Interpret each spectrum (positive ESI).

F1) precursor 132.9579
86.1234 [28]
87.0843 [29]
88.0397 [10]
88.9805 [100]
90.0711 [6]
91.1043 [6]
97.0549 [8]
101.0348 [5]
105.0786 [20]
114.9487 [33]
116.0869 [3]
Likely inorganic or metal-containing ion. This scan alone may not settle the call. RT = 354 s

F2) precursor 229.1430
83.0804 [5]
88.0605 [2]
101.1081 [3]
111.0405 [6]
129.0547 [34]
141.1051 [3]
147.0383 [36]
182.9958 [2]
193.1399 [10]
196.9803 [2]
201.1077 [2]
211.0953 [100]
Tentative composition C12H21O4+. This scan alone may not settle the call. Much of the strong signal is not assigned to this ion. RT = 355 s

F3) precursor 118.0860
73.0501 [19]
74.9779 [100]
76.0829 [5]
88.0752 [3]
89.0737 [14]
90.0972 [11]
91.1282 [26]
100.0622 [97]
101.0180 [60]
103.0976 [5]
The ion is C5H12NO2+. This scan alone may not settle the call. Much of the strong signal is not assigned to this ion. RT = 355 s

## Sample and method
Organism or sample type: Homo sapiens
MS platform: LTQ Orbitrap Velos (Thermo Scientific)
Preparation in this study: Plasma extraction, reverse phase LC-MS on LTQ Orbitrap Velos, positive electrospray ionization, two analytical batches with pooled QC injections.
Material: maternal plasma
Project: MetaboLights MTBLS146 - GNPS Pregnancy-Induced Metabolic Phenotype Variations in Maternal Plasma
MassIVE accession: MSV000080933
